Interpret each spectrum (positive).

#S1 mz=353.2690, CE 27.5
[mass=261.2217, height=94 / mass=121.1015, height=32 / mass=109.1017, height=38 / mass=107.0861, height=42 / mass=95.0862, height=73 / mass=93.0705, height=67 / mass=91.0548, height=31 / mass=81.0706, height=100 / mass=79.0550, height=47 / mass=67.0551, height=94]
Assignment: A weak lead: MG 18:3, C21H36O4, [M+H]+.
Peaks:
- m/z 261.2217 C18H29O+ (loss of C3H8O3)
- m/z 121.1015 C9H13+
- m/z 109.1017 C8H13+
- m/z 107.0861 C8H11+
- m/z 95.0862 C7H11+
- m/z 93.0705 C7H9+
- m/z 91.0548 C7H7+
- m/z 81.0706 C6H9+
- m/z 79.0550 C6H7+
- m/z 67.0551 C5H7+

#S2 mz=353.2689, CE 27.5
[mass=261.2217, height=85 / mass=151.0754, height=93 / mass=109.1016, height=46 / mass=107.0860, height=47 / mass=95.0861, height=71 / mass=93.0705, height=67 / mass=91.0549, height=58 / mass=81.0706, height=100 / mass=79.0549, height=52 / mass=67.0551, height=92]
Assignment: A weak lead: MG 18:3, C21H36O4, [M+H]+.
Peaks:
- m/z 261.2217 C18H29O+ (loss of C3H8O3)
- m/z 151.0754 C9H11O2+
- m/z 109.1016 C8H13+
- m/z 107.0860 C8H11+
- m/z 95.0861 C7H11+
- m/z 93.0705 C7H9+
- m/z 91.0549 C7H7+
- m/z 81.0706 C6H9+
- m/z 79.0549 C6H7+
- m/z 67.0551 C5H7+

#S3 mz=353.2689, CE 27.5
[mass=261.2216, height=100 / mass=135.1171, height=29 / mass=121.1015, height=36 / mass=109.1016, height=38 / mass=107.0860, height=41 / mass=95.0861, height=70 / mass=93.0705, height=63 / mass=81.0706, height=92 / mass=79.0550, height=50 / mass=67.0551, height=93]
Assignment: A weak lead: MG 18:3, C21H36O4, [M+H]+.
Peaks:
- m/z 261.2216 C18H29O+ (loss of C3H8O3)
- m/z 135.1171 C10H15+
- m/z 121.1015 C9H13+
- m/z 109.1016 C8H13+
- m/z 107.0860 C8H11+
- m/z 95.0861 C7H11+
- m/z 93.0705 C7H9+
- m/z 81.0706 C6H9+
- m/z 79.0550 C6H7+
- m/z 67.0551 C5H7+

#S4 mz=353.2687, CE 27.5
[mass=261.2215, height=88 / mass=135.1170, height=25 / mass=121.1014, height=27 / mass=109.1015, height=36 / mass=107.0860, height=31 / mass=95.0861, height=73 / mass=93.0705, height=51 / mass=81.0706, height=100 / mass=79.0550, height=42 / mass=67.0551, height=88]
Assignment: A weak lead: MG 18:3, C21H36O4, [M+H]+.
Peaks:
- m/z 261.2215 C18H29O+ (loss of C3H8O3)
- m/z 135.1170 C10H15+
- m/z 121.1014 C9H13+
- m/z 109.1015 C8H13+
- m/z 107.0860 C8H11+
- m/z 95.0861 C7H11+
- m/z 93.0705 C7H9+
- m/z 81.0706 C6H9+
- m/z 79.0550 C6H7+
- m/z 67.0551 C5H7+

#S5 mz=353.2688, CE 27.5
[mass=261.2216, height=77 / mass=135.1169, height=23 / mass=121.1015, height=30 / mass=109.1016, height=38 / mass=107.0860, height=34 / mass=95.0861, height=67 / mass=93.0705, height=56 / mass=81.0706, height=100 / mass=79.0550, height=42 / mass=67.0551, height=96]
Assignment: A weak lead: MG 18:3, C21H36O4, [M+H]+.
Peaks:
- m/z 261.2216 C18H29O+ (loss of C3H8O3)
- m/z 135.1169 C10H15+
- m/z 121.1015 C9H13+
- m/z 109.1016 C8H13+
- m/z 107.0860 C8H11+
- m/z 95.0861 C7H11+
- m/z 93.0705 C7H9+
- m/z 81.0706 C6H9+
- m/z 79.0550 C6H7+
- m/z 67.0551 C5H7+

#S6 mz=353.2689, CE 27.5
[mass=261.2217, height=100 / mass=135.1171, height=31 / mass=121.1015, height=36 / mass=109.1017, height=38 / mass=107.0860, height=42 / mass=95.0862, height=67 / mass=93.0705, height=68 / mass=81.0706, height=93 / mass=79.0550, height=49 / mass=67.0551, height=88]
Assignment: A weak lead: MG 18:3, C21H36O4, [M+H]+.
Peaks:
- m/z 261.2217 C18H29O+ (loss of C3H8O3)
- m/z 135.1171 C10H15+
- m/z 121.1015 C9H13+
- m/z 109.1017 C8H13+
- m/z 107.0860 C8H11+
- m/z 95.0862 C7H11+
- m/z 93.0705 C7H9+
- m/z 81.0706 C6H9+
- m/z 79.0550 C6H7+
- m/z 67.0551 C5H7+

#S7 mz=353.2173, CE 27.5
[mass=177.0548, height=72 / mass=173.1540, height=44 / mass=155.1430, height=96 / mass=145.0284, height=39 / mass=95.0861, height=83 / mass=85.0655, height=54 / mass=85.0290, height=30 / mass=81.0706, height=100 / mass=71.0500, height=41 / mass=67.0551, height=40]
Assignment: Losses from the precursor: C6H12O6 to 173.1540. Small ions: 173.1540 C10H21O2+, 155.1430 C10H19O+, 95.0861 C7H11+. No formula scored well. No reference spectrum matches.

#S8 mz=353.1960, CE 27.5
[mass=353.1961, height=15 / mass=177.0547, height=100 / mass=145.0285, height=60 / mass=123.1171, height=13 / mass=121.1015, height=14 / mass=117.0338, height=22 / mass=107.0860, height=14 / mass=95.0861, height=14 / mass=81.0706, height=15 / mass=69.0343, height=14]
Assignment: Likely formula C19H28O6 ([M+H]+, ion C19H29O6+).
Peaks:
- m/z 353.1961 C19H29O6+ precursor
- m/z 177.0547 C10H9O3+ (loss of C9H20O3)
- m/z 145.0285 C9H5O2+
- m/z 123.1171 C9H15+
- m/z 121.1015 C9H13+
- m/z 117.0338 C8H5O+
- m/z 107.0860 C8H11+
- m/z 95.0861 C7H11+
- m/z 81.0706 C6H9+
- m/z 69.0343 C4H5O+

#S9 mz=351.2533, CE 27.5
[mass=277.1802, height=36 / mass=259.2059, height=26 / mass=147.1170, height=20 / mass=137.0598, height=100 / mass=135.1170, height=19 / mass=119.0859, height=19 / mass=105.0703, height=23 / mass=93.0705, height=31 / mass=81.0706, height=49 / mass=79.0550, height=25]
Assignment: A weak lead: MG 18:4, C21H34O4, [M+H]+.
Peaks:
- m/z 277.1802 C17H25O3+ (loss of C4H10O)
- m/z 259.2059 C18H27O+ (loss of C3H8O3)
- m/z 147.1170 C11H15+
- m/z 137.0598 C8H9O2+
- m/z 135.1170 C10H15+
- m/z 119.0859 C9H11+
- m/z 105.0703 C8H9+
- m/z 93.0705 C7H9+
- m/z 81.0706 C6H9+
- m/z 79.0550 C6H7+

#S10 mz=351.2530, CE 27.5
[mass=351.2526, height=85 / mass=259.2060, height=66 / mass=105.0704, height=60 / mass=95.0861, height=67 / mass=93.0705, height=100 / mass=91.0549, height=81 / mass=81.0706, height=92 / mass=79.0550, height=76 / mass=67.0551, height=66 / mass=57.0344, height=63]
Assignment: Likely formula C21H34O4 ([M+H]+, ion C21H35O4+).
Peaks:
- m/z 351.2526 C21H35O4+ precursor
- m/z 259.2060 C18H27O+ (loss of C3H8O3)
- m/z 105.0704 C8H9+
- m/z 95.0861 C7H11+
- m/z 93.0705 C7H9+
- m/z 91.0549 C7H7+
- m/z 81.0706 C6H9+
- m/z 79.0550 C6H7+
- m/z 67.0551 C5H7+
- m/z 57.0344 C3H5O+

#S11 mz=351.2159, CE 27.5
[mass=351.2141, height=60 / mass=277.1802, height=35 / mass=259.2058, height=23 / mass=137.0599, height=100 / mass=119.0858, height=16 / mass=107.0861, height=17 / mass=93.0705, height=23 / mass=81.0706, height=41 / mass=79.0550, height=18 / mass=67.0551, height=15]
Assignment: Small ions: 137.0599 C8H9O2+, 119.0858 C9H11+, 107.0861 C8H11+, 93.0705 C7H9+. No formula scored well. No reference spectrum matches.

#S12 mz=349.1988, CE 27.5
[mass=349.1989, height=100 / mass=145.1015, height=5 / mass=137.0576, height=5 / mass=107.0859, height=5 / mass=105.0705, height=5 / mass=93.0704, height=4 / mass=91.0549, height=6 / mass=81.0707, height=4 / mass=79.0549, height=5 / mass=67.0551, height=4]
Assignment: Likely formula C18H30O5 ([M+Na]+, ion C18H30NaO5+).
Peaks:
- m/z 349.1989 C18H30NaO5+ precursor
- m/z 145.1015 C11H13+
- m/z 137.0576 C6H10NaO2+
- m/z 107.0859 C8H11+
- m/z 105.0705 C8H9+
- m/z 93.0704 C7H9+
- m/z 91.0549 C7H7+
- m/z 81.0707 C6H9+
- m/z 79.0549 C6H7+
- m/z 67.0551 C5H7+

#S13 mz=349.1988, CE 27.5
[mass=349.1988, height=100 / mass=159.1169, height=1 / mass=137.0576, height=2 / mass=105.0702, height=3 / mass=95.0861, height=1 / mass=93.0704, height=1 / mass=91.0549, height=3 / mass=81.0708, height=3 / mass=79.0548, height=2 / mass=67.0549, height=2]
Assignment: Likely formula C18H30O5 ([M+Na]+, ion C18H30NaO5+).
Peaks:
- m/z 349.1988 C18H30NaO5+ precursor
- m/z 159.1169 C12H15+ (loss of C6H15NaO5)
- m/z 137.0576 C6H10NaO2+
- m/z 105.0702 C8H9+
- m/z 95.0861 C7H11+
- m/z 93.0704 C7H9+
- m/z 91.0549 C7H7+
- m/z 81.0708 C6H9+
- m/z 79.0548 C6H7+
- m/z 67.0549 C5H7+

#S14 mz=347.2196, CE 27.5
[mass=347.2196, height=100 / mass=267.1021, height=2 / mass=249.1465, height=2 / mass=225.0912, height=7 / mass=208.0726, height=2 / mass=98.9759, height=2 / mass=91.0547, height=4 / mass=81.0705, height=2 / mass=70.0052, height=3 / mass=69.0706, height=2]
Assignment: Best ion formula, uncertain: C19H32NaO4+. This spectrum alone may not be enough to confirm it.
Peaks:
- m/z 347.2196 C19H32NaO4+ precursor
- m/z 249.1465 C13H22NaO3+ (loss of C6H10O)
- m/z 91.0547 C7H7+
- m/z 81.0705 C6H9+
- m/z 69.0706 C5H9+

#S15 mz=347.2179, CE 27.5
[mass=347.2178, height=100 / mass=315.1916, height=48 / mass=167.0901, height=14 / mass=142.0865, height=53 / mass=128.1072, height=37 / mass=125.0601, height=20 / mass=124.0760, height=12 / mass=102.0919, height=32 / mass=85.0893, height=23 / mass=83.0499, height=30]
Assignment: Best ion formula, uncertain: C16H31N2O6+.
Peaks:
- m/z 347.2178 C16H31N2O6+ precursor
- m/z 315.1916 C15H27N2O5+ (loss of CH4O)
- m/z 142.0865 C7H12NO2+
- m/z 128.1072 C7H14NO+
- m/z 125.0601 C7H9O2+
- m/z 124.0760 C7H10NO+
- m/z 102.0919 C5H12NO+
- m/z 83.0499 C5H7O+

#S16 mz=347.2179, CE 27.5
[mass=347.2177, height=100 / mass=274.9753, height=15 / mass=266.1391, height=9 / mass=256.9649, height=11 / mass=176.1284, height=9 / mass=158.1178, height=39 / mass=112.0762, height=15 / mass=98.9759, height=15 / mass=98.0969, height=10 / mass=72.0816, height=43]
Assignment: Best ion formula, uncertain: C16H31N2O6+.
Peaks:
- m/z 347.2177 C16H31N2O6+ precursor
- m/z 266.1391 C14H20NO4+ (loss of C2H11NO2)
- m/z 176.1284 C8H18NO3+ (loss of C8H13NO3)
- m/z 158.1178 C8H16NO2+ (loss of C8H15NO4)
- m/z 112.0762 C6H10NO+
- m/z 98.0969 C6H12N+
- m/z 72.0816 C4H10N+

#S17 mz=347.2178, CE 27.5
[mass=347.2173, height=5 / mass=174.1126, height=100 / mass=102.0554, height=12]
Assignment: Best ion formula, uncertain: C16H31N2O6+.
Peaks:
- m/z 347.2173 C16H31N2O6+ precursor
- m/z 174.1126 C8H16NO3+ (loss of C8H15NO3)
- m/z 102.0554 C4H8NO2+

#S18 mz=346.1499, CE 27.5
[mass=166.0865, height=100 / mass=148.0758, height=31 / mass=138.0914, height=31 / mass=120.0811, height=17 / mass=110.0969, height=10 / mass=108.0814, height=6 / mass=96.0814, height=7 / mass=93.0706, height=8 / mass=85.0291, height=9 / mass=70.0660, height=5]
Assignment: Likely formula C15H23NO8 ([M+H]+, ion C15H24NO8+).
Peaks:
- m/z 166.0865 C9H12NO2+ (loss of C6H12O6)
- m/z 148.0758 C9H10NO+ (loss of C6H14O7)
- m/z 138.0914 C8H12NO+
- m/z 120.0811 C8H10N+
- m/z 110.0969 C7H12N+
- m/z 108.0814 C7H10N+
- m/z 96.0814 C6H10N+
- m/z 93.0706 C7H9+
- m/z 85.0291 C4H5O2+
- m/z 70.0660 C4H8N+

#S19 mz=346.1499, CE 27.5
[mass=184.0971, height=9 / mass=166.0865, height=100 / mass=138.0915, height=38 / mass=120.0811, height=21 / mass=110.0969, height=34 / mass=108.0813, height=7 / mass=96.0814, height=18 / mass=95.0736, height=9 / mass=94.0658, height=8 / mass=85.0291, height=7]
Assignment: Likely formula C15H23NO8 ([M+H]+, ion C15H24NO8+).
Peaks:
- m/z 184.0971 C9H14NO3+ (loss of C6H10O5)
- m/z 166.0865 C9H12NO2+ (loss of C6H12O6)
- m/z 138.0915 C8H12NO+
- m/z 120.0811 C8H10N+
- m/z 110.0969 C7H12N+
- m/z 108.0813 C7H10N+
- m/z 96.0814 C6H10N+
- m/z 94.0658 C6H8N+
- m/z 85.0291 C4H5O2+

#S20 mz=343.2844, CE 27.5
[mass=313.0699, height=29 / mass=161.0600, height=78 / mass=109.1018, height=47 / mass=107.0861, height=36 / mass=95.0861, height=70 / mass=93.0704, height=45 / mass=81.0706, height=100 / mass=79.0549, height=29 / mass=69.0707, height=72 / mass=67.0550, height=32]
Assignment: Likely formula C20H38O4 ([M+H]+, ion C20H39O4+).
Peaks:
- m/z 109.1018 C8H13+
- m/z 107.0861 C8H11+
- m/z 95.0861 C7H11+
- m/z 93.0704 C7H9+
- m/z 81.0706 C6H9+
- m/z 79.0549 C6H7+
- m/z 69.0707 C5H9+
- m/z 67.0550 C5H7+

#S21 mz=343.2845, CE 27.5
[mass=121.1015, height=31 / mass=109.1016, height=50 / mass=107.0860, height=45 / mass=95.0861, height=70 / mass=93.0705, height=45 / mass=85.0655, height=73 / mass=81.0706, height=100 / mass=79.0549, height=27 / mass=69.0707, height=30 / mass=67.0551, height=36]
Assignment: Likely formula C20H38O4 ([M+H]+, ion C20H39O4+).
Peaks:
- m/z 121.1015 C9H13+
- m/z 109.1016 C8H13+
- m/z 107.0860 C8H11+
- m/z 95.0861 C7H11+
- m/z 93.0705 C7H9+
- m/z 85.0655 C5H9O+
- m/z 81.0706 C6H9+
- m/z 79.0549 C6H7+
- m/z 69.0707 C5H9+
- m/z 67.0551 C5H7+

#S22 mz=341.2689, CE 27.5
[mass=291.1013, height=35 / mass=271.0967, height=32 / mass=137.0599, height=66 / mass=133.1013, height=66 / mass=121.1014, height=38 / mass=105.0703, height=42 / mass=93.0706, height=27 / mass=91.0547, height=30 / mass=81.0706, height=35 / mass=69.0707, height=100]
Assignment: Likely formula C20H36O4 ([M+H]+, ion C20H37O4+).
Peaks:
- m/z 137.0599 C8H9O2+
- m/z 133.1013 C10H13+
- m/z 121.1014 C9H13+
- m/z 105.0703 C8H9+
- m/z 93.0706 C7H9+
- m/z 91.0547 C7H7+
- m/z 81.0706 C6H9+
- m/z 69.0707 C5H9+

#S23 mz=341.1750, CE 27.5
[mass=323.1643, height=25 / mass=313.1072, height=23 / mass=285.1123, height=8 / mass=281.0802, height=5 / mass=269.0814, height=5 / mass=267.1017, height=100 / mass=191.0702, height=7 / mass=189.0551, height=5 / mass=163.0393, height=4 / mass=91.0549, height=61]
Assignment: Tentatively COc1cc(CCc2ccccc2)c(C(=O)O)c(O)c1CC=C(C)C or a related isomer (C21H24O4, [M+H]+). Likely class: Stilbenes.
Candidates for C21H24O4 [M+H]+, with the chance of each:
- 0.47 COc1cc(CCc2ccccc2)c(C(=O)O)c(O)c1CC=C(C)C
- 0.12 COc1c(CC=C(C)C)c(O)cc(CCc2ccccc2)c1C(=O)O
- 0.41 none of these
Peaks:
- m/z 323.1643 C21H23O3+ (loss of H2O)
- m/z 285.1123 C17H17O4+ (loss of C4H8)
- m/z 269.0814 C16H13O4+ (loss of C5H12)
- m/z 267.1017 C17H15O3+ (loss of C4H10O)
- m/z 191.0702 C11H11O3+ (loss of C10H14O)
- m/z 189.0551 C11H9O3+ (loss of C10H16O)
- m/z 163.0393 C9H7O3+ (loss of C12H18O)
- m/z 91.0549 C7H7+

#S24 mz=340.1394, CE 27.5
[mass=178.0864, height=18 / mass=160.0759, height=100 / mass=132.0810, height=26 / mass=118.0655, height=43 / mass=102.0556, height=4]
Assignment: Likely formula C16H21NO7 ([M+H]+, ion C16H22NO7+).
Candidates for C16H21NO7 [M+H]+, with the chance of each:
- 0.14 OCC1OC(N2c3ccccc3C3(O)CCOC23)C(O)C(O)C1O
- 0.14 OCC1OC(OC23CCOC2Nc2ccccc23)C(O)C(O)C1O (in silico)
- 0.72 none of these
Peaks:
- m/z 178.0864 C10H12NO2+ (loss of C6H10O5)
- m/z 160.0759 C10H10NO+ (loss of C6H12O6)
- m/z 132.0810 C9H10N+
- m/z 118.0655 C8H8N+
- m/z 102.0556 C4H8NO2+

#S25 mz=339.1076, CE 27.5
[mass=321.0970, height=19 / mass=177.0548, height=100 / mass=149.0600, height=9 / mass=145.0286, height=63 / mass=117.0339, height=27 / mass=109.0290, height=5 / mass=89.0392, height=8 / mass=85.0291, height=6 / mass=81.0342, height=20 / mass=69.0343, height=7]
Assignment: Tentatively HY-N2723, COc1cc(C=CC(=O)OCC2OC(O)C(O)C(O)C2O)ccc1O or a related isomer (C16H20O9, [M+H-H2O]+). Likely class: Cinnamic acids and derivatives.
Candidates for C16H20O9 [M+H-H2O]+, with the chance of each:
- 0.19 HY-N2723, COc1cc(C=CC(=O)OCC2OC(O)C(O)C(O)C2O)ccc1O
- 0.14 Feruloyl Hexoside, COc1cc(C=CC(=O)OC2OC(CO)C(O)C(O)C2O)ccc1O
- 0.67 none of these
Peaks:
- m/z 321.0970 C16H17O7+ (loss of H2O)
- m/z 177.0548 C10H9O3+ (loss of C6H10O5)
- m/z 149.0600 C9H9O2+ (loss of C7H10O6)
- m/z 145.0286 C9H5O2+ (loss of C7H14O6)
- m/z 117.0339 C8H5O+
- m/z 109.0290 C6H5O2+
- m/z 89.0392 C7H5+
- m/z 85.0291 C4H5O2+
- m/z 81.0342 C5H5O+
- m/z 69.0343 C4H5O+

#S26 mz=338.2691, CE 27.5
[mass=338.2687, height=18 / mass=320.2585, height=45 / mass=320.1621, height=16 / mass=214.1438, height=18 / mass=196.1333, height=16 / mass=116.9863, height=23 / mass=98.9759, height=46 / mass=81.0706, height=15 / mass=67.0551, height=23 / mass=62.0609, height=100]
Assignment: Probably NAE 18:3;O, C20H35NO3, as [M+H]+.
Peaks:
- m/z 338.2687 C20H36NO3+ precursor
- m/z 320.2585 C20H34NO2+ (loss of H2O)
- m/z 214.1438 C11H20NO3+ (loss of C9H16)
- m/z 196.1333 C11H18NO2+ (loss of C9H18O)
- m/z 81.0706 C6H9+
- m/z 67.0551 C5H7+
- m/z 62.0609 C2H8NO+

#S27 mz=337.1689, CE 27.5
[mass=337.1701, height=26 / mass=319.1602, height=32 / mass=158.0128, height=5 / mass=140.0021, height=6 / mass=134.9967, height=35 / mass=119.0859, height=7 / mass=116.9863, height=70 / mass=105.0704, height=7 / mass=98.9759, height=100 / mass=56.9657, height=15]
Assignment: Small ions: 119.0859 C9H11+, 105.0704 C8H9+. No formula scored well. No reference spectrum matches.

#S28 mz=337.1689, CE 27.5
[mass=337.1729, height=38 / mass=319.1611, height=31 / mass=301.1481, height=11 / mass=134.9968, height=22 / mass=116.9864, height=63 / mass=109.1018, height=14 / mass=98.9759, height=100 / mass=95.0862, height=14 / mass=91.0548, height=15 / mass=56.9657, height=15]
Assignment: Losses from the precursor: 2 H2O to 301.1481. Small ions: 109.1018 C8H13+, 91.0548 C7H7+. No formula scored well. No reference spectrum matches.

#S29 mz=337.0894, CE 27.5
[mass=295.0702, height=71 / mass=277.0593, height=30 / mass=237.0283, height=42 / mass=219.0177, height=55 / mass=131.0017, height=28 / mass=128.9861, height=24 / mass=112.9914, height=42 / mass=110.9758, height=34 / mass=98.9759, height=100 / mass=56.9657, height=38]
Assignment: Probably not a sample metabolite as such: calcium adduct ion, CaC8H22N2O8Na+.

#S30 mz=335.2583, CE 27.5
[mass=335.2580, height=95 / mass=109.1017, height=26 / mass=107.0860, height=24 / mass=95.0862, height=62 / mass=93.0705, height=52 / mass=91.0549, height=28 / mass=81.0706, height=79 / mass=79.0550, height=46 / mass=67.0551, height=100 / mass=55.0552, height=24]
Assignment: A weak lead: MG 18:3, C21H36O4, [M+H-H2O]+.
Peaks:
- m/z 335.2580 C21H35O3+ precursor
- m/z 109.1017 C8H13+
- m/z 107.0860 C8H11+
- m/z 95.0862 C7H11+
- m/z 93.0705 C7H9+
- m/z 91.0549 C7H7+
- m/z 81.0706 C6H9+
- m/z 79.0550 C6H7+
- m/z 67.0551 C5H7+
- m/z 55.0552 C4H7+

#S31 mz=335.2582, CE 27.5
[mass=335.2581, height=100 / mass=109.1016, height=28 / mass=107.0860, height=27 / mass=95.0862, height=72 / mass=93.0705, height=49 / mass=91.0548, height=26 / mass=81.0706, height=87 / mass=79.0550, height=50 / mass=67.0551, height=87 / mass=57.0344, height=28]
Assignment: A weak lead: MG 18:3, C21H36O4, [M+H-H2O]+.
Peaks:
- m/z 335.2581 C21H35O3+ precursor
- m/z 109.1016 C8H13+
- m/z 107.0860 C8H11+
- m/z 95.0862 C7H11+
- m/z 93.0705 C7H9+
- m/z 91.0548 C7H7+
- m/z 81.0706 C6H9+
- m/z 79.0550 C6H7+
- m/z 67.0551 C5H7+
- m/z 57.0344 C3H5O+

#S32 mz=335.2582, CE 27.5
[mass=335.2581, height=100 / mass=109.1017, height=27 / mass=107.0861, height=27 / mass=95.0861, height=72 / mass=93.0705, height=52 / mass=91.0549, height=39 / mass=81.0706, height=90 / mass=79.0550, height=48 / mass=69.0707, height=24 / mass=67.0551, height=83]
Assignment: A weak lead: MG 18:3, C21H36O4, [M+H-H2O]+.
Peaks:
- m/z 335.2581 C21H35O3+ precursor
- m/z 109.1017 C8H13+
- m/z 107.0861 C8H11+
- m/z 95.0861 C7H11+
- m/z 93.0705 C7H9+
- m/z 91.0549 C7H7+
- m/z 81.0706 C6H9+
- m/z 79.0550 C6H7+
- m/z 69.0707 C5H9+
- m/z 67.0551 C5H7+

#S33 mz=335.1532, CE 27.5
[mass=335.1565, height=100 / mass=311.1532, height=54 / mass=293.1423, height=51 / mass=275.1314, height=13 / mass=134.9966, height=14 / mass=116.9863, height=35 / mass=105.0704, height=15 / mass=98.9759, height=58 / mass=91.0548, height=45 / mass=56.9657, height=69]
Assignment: Losses from the precursor: C2H2O to 293.1423, C2H4O2 to 275.1314. Small ions: 105.0704 C8H9+. No formula scored well. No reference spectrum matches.

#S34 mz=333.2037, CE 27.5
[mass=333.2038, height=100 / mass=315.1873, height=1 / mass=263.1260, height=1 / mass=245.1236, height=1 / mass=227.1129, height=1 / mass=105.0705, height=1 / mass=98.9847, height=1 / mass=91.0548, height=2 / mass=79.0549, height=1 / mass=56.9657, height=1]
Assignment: Best ion formula, uncertain: C18H30NaO4+. This spectrum alone may not be enough to confirm it.
Peaks:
- m/z 333.2038 C18H30NaO4+ precursor
- m/z 263.1260 C13H20NaO4+ (loss of C5H10)
- m/z 105.0705 C8H9+
- m/z 91.0548 C7H7+
- m/z 79.0549 C6H7+

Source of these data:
Study organism: Amorpha fruticosa
Mass spectrometer: Q Exactive
Study: Reference metabolome of Amorpha fruticosa, several tissues, redundant spectra removed
